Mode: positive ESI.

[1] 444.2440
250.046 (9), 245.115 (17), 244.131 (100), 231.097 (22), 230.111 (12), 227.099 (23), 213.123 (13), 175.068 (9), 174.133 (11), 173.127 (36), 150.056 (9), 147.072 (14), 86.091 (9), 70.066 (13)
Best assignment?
Ion C19H34N5O7+, likely [M+H]+ of C19H33N5O7; structure open. A better scan would help confirm this. Retention 1.9 min.
Peaks: 245.115 C10H17N2O5+; 231.097 C9H15N2O5+; 227.099 C5H15N4O6+; 213.123 C10H17N2O3+; 174.133 C6H16N5O+; 150.056 C8H8NO2+; 70.066 C4H8N+
Candidates for C19H33N5O7 [M+H]+, with the chance of each: CC(C)C(NC(=O)C(N)C(C)O)C(=O)N1CCCC1C(=O)NC(CCC(N)=O)C(=O)O (in silico) (6%); CCC(C)C(NC(=O)C(N)CO)C(=O)N1CCCC1C(=O)NC(CCC(N)=O)C(=O)O (in silico) (4%); other (90%)

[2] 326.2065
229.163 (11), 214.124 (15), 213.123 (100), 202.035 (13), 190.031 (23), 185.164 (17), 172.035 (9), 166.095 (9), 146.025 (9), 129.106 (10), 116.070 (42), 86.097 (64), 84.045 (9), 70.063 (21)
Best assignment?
Best ion formula, uncertain: C16H28N3O4+. Retention 1.9 min.
Peaks: 213.123 C10H17N2O3+; 185.164 C10H21N2O+; 172.035 C5H6N3O4+; 116.070 C5H10NO2+; 86.097 C5H12N+; 84.045 C4H6NO+
Candidates for C16H27N3O4 [M+H]+, with the chance of each: Ile-Pro-Pro, CCC(C)C(N)C(=O)N1CCCC1C(=O)N1CCCC1C(=O)O (38%); Leu-Pro-Pro, CC(C)CC(N)C(=O)N1CCCC1C(=O)N1CCCC1C(=O)O (14%); other (48%)

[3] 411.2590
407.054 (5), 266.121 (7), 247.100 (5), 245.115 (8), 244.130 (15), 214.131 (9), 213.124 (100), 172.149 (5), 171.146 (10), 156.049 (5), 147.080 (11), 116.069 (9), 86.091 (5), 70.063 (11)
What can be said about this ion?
[M+H]+ of C20H34N4O5; probably CC(C)C(N)C(=O)NC(C(=O)N1CCCC1C(=O)N1CCCC1C(=O)O)C(C)C or a near isomer. Retention 1.9 min.
Peaks: 245.115 C10H17N2O5+; 244.130 C10H18N3O4+; 213.124 C10H17N2O3+; 147.080 C10H11O+
Candidates for C20H34N4O5 [M+H]+, with the chance of each: CC(C)C(N)C(=O)NC(C(=O)N1CCCC1C(=O)N1CCCC1C(=O)O)C(C)C (71%); other (29%)

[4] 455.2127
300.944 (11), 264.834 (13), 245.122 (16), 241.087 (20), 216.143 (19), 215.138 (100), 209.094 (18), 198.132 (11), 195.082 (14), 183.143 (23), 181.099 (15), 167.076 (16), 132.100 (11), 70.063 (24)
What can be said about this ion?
Ion C20H31N4O8+, likely [M+H]+ of C20H30N4O8; structure open. Class: Polypeptides. A better scan would help confirm this. Retention 2.1 min.
Peaks: 245.122 C9H17N4O4+; 241.087 C15H13O3+; 215.138 C10H19N2O3+; 195.082 C14H11O+; 181.099 C14H13+
Candidates for C20H30N4O8 [M+H]+, with the chance of each: CC(C)C(NC(=O)C1CCCN1C(=O)C(CCC(=O)O)NC(=O)C1CCC(=O)N1)C(=O)O (in silico) (20%); other (80%)

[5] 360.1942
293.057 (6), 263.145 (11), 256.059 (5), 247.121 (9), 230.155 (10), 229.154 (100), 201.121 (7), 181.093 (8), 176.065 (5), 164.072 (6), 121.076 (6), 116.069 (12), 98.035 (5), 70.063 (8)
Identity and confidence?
Best ion formula, uncertain: C16H30N3O4S+. A better scan would help confirm this. Retention 2.2 min.
Peaks: 229.154 C11H21N2O3+; 201.121 C9H17N2O3+; 121.076 C7H9N2+; 116.069 C5H10NO2+; 98.035 C3H4N3O+
Candidates for C16H29N3O4S [M+H]+, with the chance of each: Met-Pro-Ile, CCC(C)C(NC(=O)C1CCCN1C(=O)C(N)CCSC)C(=O)O (19%); CSCCC(N)C(=O)N1CCC(C(=O)NC(C(=O)O)C(C)C)CC1 (10%); Met-Pro-Leu, CSCCC(N)C(=O)N1CCCC1C(=O)NC(CC(C)C)C(=O)O (5%); other (66%)

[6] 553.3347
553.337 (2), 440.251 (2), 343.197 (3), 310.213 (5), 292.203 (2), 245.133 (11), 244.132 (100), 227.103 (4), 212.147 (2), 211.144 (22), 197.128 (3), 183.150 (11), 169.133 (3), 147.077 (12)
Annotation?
[M+H]+ of C26H44N6O7; a weak lead is CC(C)CC(N)C(=O)N1CCCC1C(=O)NC(C(=O)N1CCCC1C(=O)NC(CCC(N)=O)C(=O)O)C(C)C or something close to it. Retention 2.2 min.
Peaks: 553.337 C26H45N6O7+ (precursor); 211.144 C11H19N2O2+; 183.150 C10H19N2O+; 147.077 C5H11N2O3+
Candidates for C26H44N6O7 [M+H]+, with the chance of each: CC(C)CC(N)C(=O)N1CCCC1C(=O)NC(C(=O)N1CCCC1C(=O)NC(CCC(N)=O)C(=O)O)C(C)C (54%); CCC(C)C(N)C(=O)N1CCCC1C(=O)NC(C(=O)N1CCCC1C(=O)NC(CCC(N)=O)C(=O)O)C(C)C (in silico) (7%); other (39%)

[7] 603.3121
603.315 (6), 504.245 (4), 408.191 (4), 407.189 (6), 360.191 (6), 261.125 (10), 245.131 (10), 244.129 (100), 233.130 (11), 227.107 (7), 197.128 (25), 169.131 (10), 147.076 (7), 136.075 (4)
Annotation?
[M+H]+ of C29H42N6O8; probably CC(C)C(N)C(=O)N1CCCC1C(=O)NC(Cc1ccc(O)cc1)C(=O)N1CCCC1C(=O)NC(CCC(N)=O)C(=O)O or a near isomer. Class: Polypeptides. Retention 2.1 min.
Peaks: 603.315 C29H43N6O8+ (precursor); 504.245 C24H34N5O7+; 244.129 C10H18N3O4+; 197.128 C10H17N2O2+; 147.076 C5H11N2O3+; 136.075 C8H10NO+
Candidates for C29H42N6O8 [M+H]+, with the chance of each: CC(C)C(N)C(=O)N1CCCC1C(=O)NC(Cc1ccc(O)cc1)C(=O)N1CCCC1C(=O)NC(CCC(N)=O)C(=O)O (77%); other (23%)

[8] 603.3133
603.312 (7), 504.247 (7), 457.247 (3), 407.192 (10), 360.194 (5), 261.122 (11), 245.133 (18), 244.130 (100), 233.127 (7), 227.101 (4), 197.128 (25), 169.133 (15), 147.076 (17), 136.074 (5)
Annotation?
[M+H]+ of C29H42N6O8; probably CC(C)C(N)C(=O)N1CCCC1C(=O)NC(Cc1ccc(O)cc1)C(=O)N1CCCC1C(=O)NC(CCC(N)=O)C(=O)O or a near isomer. Class: Polypeptides. Retention 2.1 min.
Peaks: 603.312 C29H43N6O8+ (precursor); 504.247 C24H34N5O7+; 244.130 C10H18N3O4+; 233.127 C13H17N2O2+; 197.128 C10H17N2O2+; 169.133 C9H17N2O+; 147.076 C5H11N2O3+
Candidates for C29H42N6O8 [M+H]+, with the chance of each: CC(C)C(N)C(=O)N1CCCC1C(=O)NC(Cc1ccc(O)cc1)C(=O)N1CCCC1C(=O)NC(CCC(N)=O)C(=O)O (78%); other (22%)

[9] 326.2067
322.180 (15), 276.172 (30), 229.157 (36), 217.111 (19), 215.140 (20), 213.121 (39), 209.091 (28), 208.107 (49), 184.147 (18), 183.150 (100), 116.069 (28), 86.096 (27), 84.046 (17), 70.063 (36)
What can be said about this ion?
Best ion formula, uncertain: C16H28N3O4+. Retention 2.1 min.
Peaks: 276.172 C15H22N3O2+; 215.140 C10H19N2O3+; 209.091 C10H13N2O3+; 208.107 C10H14N3O2+; 183.150 C10H19N2O+; 116.069 C5H10NO2+; 86.096 C5H12N+; 84.046 C4H6NO+; 70.063 C4H8N+
Candidates for C16H27N3O4 [M+H]+, with the chance of each: Ile-Pro-Pro, CCC(C)C(N)C(=O)N1CCCC1C(=O)N1CCCC1C(=O)O (31%); Leu-Pro-Pro, CC(C)CC(N)C(=O)N1CCCC1C(=O)N1CCCC1C(=O)O (11%); Pro-Leu-Pro, CC(C)CC(NC(=O)C1CCCN1)C(=O)N1CCCC1C(=O)O (6%); Pro-Ile-Pro, CCC(C)C(NC(=O)C1CCCN1)C(=O)N1CCCC1C(=O)O (6%); other (46%)

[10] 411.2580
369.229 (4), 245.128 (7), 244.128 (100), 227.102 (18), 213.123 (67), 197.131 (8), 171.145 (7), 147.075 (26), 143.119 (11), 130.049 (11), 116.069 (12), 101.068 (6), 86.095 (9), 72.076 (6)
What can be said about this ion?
Ion C20H35N4O5+, likely [M+H]+ of C20H34N4O5; structure open. Retention 1.9 min.
Peaks: 244.128 C10H18N3O4+; 227.102 C10H15N2O4+; 213.123 C10H17N2O3+; 197.131 C15H17+; 147.075 C5H11N2O3+; 143.119 C7H15N2O+; 130.049 C5H8NO3+; 86.095 C5H12N+
Candidates for C20H34N4O5 [M+H]+, with the chance of each: CC(C)C(N)C(=O)NC(C(=O)N1CCCC1C(=O)N1CCCC1C(=O)O)C(C)C (16%); other (84%)

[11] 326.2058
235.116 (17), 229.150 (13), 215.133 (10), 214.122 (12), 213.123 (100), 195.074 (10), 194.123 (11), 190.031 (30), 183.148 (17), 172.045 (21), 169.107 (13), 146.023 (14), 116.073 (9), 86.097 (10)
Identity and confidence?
Ion C16H28N3O4+, likely [M+H]+ of C16H27N3O4; structure open. Retention 1.9 min.
Peaks: 214.122 C14H16NO+; 213.123 C10H17N2O3+; 195.074 C9H11N2O3+; 183.148 C10H19N2O+; 86.097 C5H12N+
Candidates for C16H27N3O4 [M+H]+, with the chance of each: Ile-Pro-Pro, CCC(C)C(N)C(=O)N1CCCC1C(=O)N1CCCC1C(=O)O (38%); Leu-Pro-Pro, CC(C)CC(N)C(=O)N1CCCC1C(=O)N1CCCC1C(=O)O (21%); other (41%)

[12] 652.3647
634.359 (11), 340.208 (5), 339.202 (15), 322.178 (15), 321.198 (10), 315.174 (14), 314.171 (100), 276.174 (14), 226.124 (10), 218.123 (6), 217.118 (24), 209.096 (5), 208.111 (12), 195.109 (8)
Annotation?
Ion C30H50N7O9+, likely [M+H]+ of C30H49N7O9; structure open. Retention 2.1 min.
Peaks: 634.359 C30H48N7O8+; 321.198 C21H25N2O+; 276.174 C20H22N+; 209.096 C15H13O+; 208.111 C15H14N+; 195.109 C5H15N4O4+
Candidates for C30H49N7O9 [M+H]+, with the chance of each: CC(C)CC(NC(=O)C1CCCN1C(=O)C(N)CCC(N)=O)C(=O)N1CCCC1C(=O)N1CCCC1C(=O)NC(C(=O)O)C(C)O (in silico) (8%); CCC(C)C(NC(=O)C1CCCN1C(=O)C(N)CCC(N)=O)C(=O)N1CCCC1C(=O)N1CCCC1C(=O)NC(C(=O)O)C(C)O (in silico) (3%); other (89%)

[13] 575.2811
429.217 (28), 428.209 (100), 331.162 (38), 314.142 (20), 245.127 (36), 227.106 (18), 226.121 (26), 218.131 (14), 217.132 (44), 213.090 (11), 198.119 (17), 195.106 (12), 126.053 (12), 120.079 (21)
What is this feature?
[M+H]+ of C27H38N6O8; a weak lead is NC(=O)CCC(NC(=O)C1CCCN1C(=O)C1CCCN1C(=O)C(N)Cc1ccccc1)C(=O)NC(CO)C(=O)O or something close to it. Class: Polypeptides. A better scan would help confirm this. Retention 1.9 min.
Candidates for C27H38N6O8 [M+H]+, with the chance of each: NC(=O)CCC(NC(=O)C1CCCN1C(=O)C1CCCN1C(=O)C(N)Cc1ccccc1)C(=O)NC(CO)C(=O)O (67%); other (33%)

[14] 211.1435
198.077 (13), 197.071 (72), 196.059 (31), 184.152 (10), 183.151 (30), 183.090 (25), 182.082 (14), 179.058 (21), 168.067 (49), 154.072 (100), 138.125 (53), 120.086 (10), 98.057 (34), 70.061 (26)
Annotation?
[M+H]+ of C11H18N2O2; a weak lead is Cyclo(proline-leucine), CC(C)CC1NC(=O)C2CCCN2C1=O or something close to it. Some main peaks are unassigned, so the spectrum may be mixed. Retention 2.2 min.

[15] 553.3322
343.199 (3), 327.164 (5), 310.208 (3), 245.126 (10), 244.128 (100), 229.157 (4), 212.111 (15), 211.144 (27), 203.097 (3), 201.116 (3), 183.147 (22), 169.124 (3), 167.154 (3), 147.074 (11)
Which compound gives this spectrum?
Ion C26H45N6O7+, likely [M+H]+ of C26H44N6O7; structure open. A better scan would help confirm this. Retention 2.1 min.
Peaks: 211.144 C11H19N2O2+
Candidates for C26H44N6O7 [M+H]+, with the chance of each: CC(C)CC(N)C(=O)N1CCCC1C(=O)NC(C(=O)N1CCCC1C(=O)NC(CCC(N)=O)C(=O)O)C(C)C (39%); CCC(C)C(N)C(=O)N1CCCC1C(=O)NC(C(=O)N1CCCC1C(=O)NC(CCC(N)=O)C(=O)O)C(C)C (in silico) (5%); other (56%)

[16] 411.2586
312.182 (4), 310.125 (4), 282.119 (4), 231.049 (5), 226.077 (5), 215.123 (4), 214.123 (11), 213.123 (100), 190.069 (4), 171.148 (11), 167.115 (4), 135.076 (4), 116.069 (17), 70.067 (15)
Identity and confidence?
[M+H]+ of C20H34N4O5; a weak lead is CC(C)C(N)C(=O)NC(C(=O)N1CCCC1C(=O)N1CCCC1C(=O)O)C(C)C or something close to it. Class: Polypeptides. A better scan would help confirm this. Retention 2.1 min.
Peaks: 214.123 C14H16NO+; 213.123 C10H17N2O3+; 171.148 C9H19N2O+; 135.076 C4H11N2O3+; 70.067 C4H8N+
Candidates for C20H34N4O5 [M+H]+, with the chance of each: CC(C)C(N)C(=O)NC(C(=O)N1CCCC1C(=O)N1CCCC1C(=O)O)C(C)C (60%); other (40%)

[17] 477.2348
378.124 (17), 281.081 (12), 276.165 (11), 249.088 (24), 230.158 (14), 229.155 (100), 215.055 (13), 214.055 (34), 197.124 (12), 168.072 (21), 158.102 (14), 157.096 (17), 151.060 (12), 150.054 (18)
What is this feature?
Best ion formula, uncertain: C20H37N4O7S+. A better scan would help confirm this. Retention 2.0 min.
Peaks: 281.081 C9H17N2O6S+; 229.155 C11H21N2O3+; 214.055 C9H12NO3S+; 197.124 C5H17N4O4+; 157.096 C7H13N2O2+

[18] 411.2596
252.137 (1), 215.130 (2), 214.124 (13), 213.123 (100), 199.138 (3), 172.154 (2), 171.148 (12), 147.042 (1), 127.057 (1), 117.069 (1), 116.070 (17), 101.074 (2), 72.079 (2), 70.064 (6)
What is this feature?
[M+H]+ of C20H34N4O5; probably CC(C)C(N)C(=O)NC(C(=O)N1CCCC1C(=O)N1CCCC1C(=O)O)C(C)C or a near isomer. Class: Polypeptides. Retention 1.9 min.
Peaks: 213.123 C10H17N2O3+; 171.148 C9H19N2O+; 116.070 C5H10NO2+; 70.064 C4H8N+
Candidates for C20H34N4O5 [M+H]+, with the chance of each: CC(C)C(N)C(=O)NC(C(=O)N1CCCC1C(=O)N1CCCC1C(=O)O)C(C)C (74%); other (26%)

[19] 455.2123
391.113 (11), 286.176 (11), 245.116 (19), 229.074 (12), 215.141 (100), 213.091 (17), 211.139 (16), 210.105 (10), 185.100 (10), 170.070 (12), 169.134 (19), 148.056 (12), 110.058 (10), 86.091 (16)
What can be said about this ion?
Ion C20H31N4O8+, likely [M+H]+ of C20H30N4O8; structure open. Class: Polypeptides. A better scan would help confirm this. Retention 2.0 min.
Peaks: 286.176 C13H24N3O4+; 213.091 C14H13O2+; 211.139 C6H19N4O4+; 170.070 C10H8N3+; 169.134 C9H17N2O+
Candidates for C20H30N4O8 [M+H]+, with the chance of each: CC(C)C(NC(=O)C1CCCN1C(=O)C(CCC(=O)O)NC(=O)C1CCC(=O)N1)C(=O)O (in silico) (20%); other (80%)

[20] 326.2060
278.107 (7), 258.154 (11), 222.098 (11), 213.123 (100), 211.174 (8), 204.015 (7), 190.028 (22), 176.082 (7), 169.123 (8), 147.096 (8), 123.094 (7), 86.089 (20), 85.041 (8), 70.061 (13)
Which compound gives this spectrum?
Best ion formula, uncertain: C16H28N3O4+. Retention 1.8 min.
Peaks: 213.123 C10H17N2O3+; 176.082 C9H10N3O+; 169.123 C10H17O2+; 85.041 C3H5N2O+
Candidates for C16H27N3O4 [M+H]+, with the chance of each: Ile-Pro-Pro, CCC(C)C(N)C(=O)N1CCCC1C(=O)N1CCCC1C(=O)O (38%); Leu-Pro-Pro, CC(C)CC(N)C(=O)N1CCCC1C(=O)N1CCCC1C(=O)O (13%); other (49%)

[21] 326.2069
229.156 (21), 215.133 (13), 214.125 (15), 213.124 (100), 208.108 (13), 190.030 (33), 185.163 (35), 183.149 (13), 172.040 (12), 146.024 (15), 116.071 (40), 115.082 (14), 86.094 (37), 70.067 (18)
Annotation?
Ion C16H28N3O4+, likely [M+H]+ of C16H27N3O4; structure open. A better scan would help confirm this. Retention 2.0 min.
Peaks: 229.156 C11H21N2O3+; 213.124 C10H17N2O3+; 208.108 C10H14N3O2+; 185.163 C10H21N2O+; 183.149 C10H19N2O+; 172.040 C10H6NO2+; 116.071 C5H10NO2+; 70.067 C4H8N+
Candidates for C16H27N3O4 [M+H]+, with the chance of each: Ile-Pro-Pro, CCC(C)C(N)C(=O)N1CCCC1C(=O)N1CCCC1C(=O)O (15%); Leu-Pro-Pro, CC(C)CC(N)C(=O)N1CCCC1C(=O)N1CCCC1C(=O)O (10%); Pro-Ile-Pro, CCC(C)C(NC(=O)C1CCCN1)C(=O)N1CCCC1C(=O)O (8%); Pro-Leu-Pro, CC(C)CC(NC(=O)C1CCCN1)C(=O)N1CCCC1C(=O)O (7%); other (60%)

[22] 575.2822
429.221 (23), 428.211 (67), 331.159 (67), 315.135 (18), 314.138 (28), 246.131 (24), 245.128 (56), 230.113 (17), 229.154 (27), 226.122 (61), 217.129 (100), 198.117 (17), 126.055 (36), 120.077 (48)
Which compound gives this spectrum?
Best ion formula, uncertain: C27H39N6O8+. Retention 2.1 min.
Peaks: 245.128 C14H17N2O2+; 230.113 C9H16N3O4+; 229.154 C11H21N2O3+; 226.122 C15H16NO+; 217.129 C8H17N4O3+; 126.055 C6H8NO2+; 120.077 C3H10N3O2+
Candidates for C27H38N6O8 [M+H]+, with the chance of each: NC(=O)CCC(NC(=O)C1CCCN1C(=O)C1CCCN1C(=O)C(N)Cc1ccccc1)C(=O)NC(CO)C(=O)O (20%); other (80%)

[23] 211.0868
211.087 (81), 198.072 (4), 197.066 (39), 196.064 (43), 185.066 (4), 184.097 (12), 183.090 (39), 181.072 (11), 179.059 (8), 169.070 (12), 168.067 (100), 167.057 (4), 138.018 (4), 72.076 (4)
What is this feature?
Likely Pyocyanin, C[n+]1c2ccccc2nc2c([O-])cccc21 (C13H10N2O, [M+H]+). Class: Diazanaphthalenes. Retention 1.8 min.
Peaks: 211.087 C13H11N2O+ (precursor); 183.090 C12H11N2+; 179.059 C12H7N2+
Candidates for C13H10N2O [M+H]+, with the chance of each: Pyocyanin, C[n+]1c2ccccc2nc2c([O-])cccc21 (88%); other (12%)

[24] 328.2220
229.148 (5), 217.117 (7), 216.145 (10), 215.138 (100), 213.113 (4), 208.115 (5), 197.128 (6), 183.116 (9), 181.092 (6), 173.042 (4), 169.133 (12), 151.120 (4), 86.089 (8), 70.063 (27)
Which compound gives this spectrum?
Ion C16H30N3O4+, likely [M+H]+ of C16H29N3O4; structure open. Retention 2.2 min.
Peaks: 217.117 C9H17N2O4+; 215.138 C10H19N2O3+; 213.113 C11H17O4+; 197.128 C10H17N2O2+; 183.116 C14H15+; 169.133 C9H17N2O+
Candidates for C16H29N3O4 [M+H]+, with the chance of each: Ile-Pro-Val, CCC(C)C(N)C(=O)N1CCCC1C(=O)NC(C(=O)O)C(C)C (31%); CCC(C)C(NC(=O)C1CCCN1C(=O)C(N)C(C)C)C(=O)O (5%); CC(C)C(NC(=O)C1CCCN1C(=O)CNC(C)(C)C)C(=O)O (4%); other (60%)

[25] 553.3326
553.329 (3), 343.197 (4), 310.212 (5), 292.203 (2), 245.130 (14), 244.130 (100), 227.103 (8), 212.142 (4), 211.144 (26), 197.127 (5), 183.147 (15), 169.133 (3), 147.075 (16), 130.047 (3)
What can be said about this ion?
[M+H]+ of C26H44N6O7; a weak lead is CC(C)CC(N)C(=O)N1CCCC1C(=O)NC(C(=O)N1CCCC1C(=O)NC(CCC(N)=O)C(=O)O)C(C)C or something close to it. Retention 2.2 min.
Peaks: 553.329 C26H45N6O7+ (precursor); 310.212 C16H28N3O3+; 244.130 C10H18N3O4+; 211.144 C11H19N2O2+; 197.127 C10H17N2O2+; 147.075 C5H11N2O3+
Candidates for C26H44N6O7 [M+H]+, with the chance of each: CC(C)CC(N)C(=O)N1CCCC1C(=O)NC(C(=O)N1CCCC1C(=O)NC(CCC(N)=O)C(=O)O)C(C)C (54%); CCC(C)C(N)C(=O)N1CCCC1C(=O)NC(C(=O)N1CCCC1C(=O)NC(CCC(N)=O)C(=O)O)C(C)C (in silico) (7%); other (39%)

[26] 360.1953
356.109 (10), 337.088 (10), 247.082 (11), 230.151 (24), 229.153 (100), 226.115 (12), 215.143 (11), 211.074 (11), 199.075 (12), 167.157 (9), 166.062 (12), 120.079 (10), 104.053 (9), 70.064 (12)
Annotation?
Best ion formula, uncertain: C16H30N3O4S+. A better scan would help confirm this. Retention 2.2 min.
Peaks: 230.151 C10H20N3O3+; 229.153 C11H21N2O3+; 215.143 C15H19O+; 199.075 C5H15N2O4S+; 120.079 C8H10N+; 104.053 C4H10NS+; 70.064 C4H8N+
Candidates for C16H29N3O4S [M+H]+, with the chance of each: Met-Pro-Ile, CCC(C)C(NC(=O)C1CCCN1C(=O)C(N)CCSC)C(=O)O (19%); CSCCC(N)C(=O)N1CCC(C(=O)NC(C(=O)O)C(C)C)CC1 (10%); Met-Pro-Leu, CSCCC(N)C(=O)N1CCCC1C(=O)NC(CC(C)C)C(=O)O (5%); other (66%)

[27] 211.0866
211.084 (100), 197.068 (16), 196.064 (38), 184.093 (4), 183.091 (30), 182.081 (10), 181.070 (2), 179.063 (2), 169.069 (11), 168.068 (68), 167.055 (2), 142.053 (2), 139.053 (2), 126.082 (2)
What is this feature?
Likely Pyocyanin, C[n+]1c2ccccc2nc2c([O-])cccc21 (C13H10N2O, [M+H]+). Class: Diazanaphthalenes. Retention 1.7 min.
Peaks: 211.084 C13H11N2O+ (precursor); 183.091 C12H11N2+
Candidates for C13H10N2O [M+H]+, with the chance of each: Pyocyanin, C[n+]1c2ccccc2nc2c([O-])cccc21 (89%); other (11%)

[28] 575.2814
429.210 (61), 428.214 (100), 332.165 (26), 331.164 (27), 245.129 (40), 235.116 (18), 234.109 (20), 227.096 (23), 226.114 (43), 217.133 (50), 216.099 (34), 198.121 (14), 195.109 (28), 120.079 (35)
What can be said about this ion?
Best ion formula, uncertain: C27H39N6O8+. A better scan would help confirm this. Retention 1.9 min.
Peaks: 332.165 C22H22NO2+; 245.129 C14H17N2O2+; 234.109 C8H16N3O5+; 227.096 C5H15N4O6+; 226.114 C5H16N5O5+; 217.133 C13H17N2O+; 216.099 C8H14N3O4+; 195.109 C5H15N4O4+
Candidates for C27H38N6O8 [M+H]+, with the chance of each: NC(=O)CCC(NC(=O)C1CCCN1C(=O)C1CCCN1C(=O)C(N)Cc1ccccc1)C(=O)NC(CO)C(=O)O (24%); other (76%)

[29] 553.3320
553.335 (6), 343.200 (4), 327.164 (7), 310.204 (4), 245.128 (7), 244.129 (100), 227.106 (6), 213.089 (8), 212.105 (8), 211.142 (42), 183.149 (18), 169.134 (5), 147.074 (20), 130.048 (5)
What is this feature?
Ion C26H45N6O7+, likely [M+H]+ of C26H44N6O7; structure open. A better scan would help confirm this. Retention 2.1 min.
Peaks: 553.335 C26H45N6O7+ (precursor); 245.128 C14H17N2O2+; 244.129 C10H18N3O4+; 183.149 C10H19N2O+; 169.134 C9H17N2O+
Candidates for C26H44N6O7 [M+H]+, with the chance of each: CC(C)CC(N)C(=O)N1CCCC1C(=O)NC(C(=O)N1CCCC1C(=O)NC(CCC(N)=O)C(=O)O)C(C)C (30%); CCC(C)C(N)C(=O)N1CCCC1C(=O)NC(C(=O)N1CCCC1C(=O)NC(CCC(N)=O)C(=O)O)C(C)C (in silico) (5%); other (65%)

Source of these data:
Species: Pseudomonas aeruginosa
Mass spectrometer: microTOF LC
Study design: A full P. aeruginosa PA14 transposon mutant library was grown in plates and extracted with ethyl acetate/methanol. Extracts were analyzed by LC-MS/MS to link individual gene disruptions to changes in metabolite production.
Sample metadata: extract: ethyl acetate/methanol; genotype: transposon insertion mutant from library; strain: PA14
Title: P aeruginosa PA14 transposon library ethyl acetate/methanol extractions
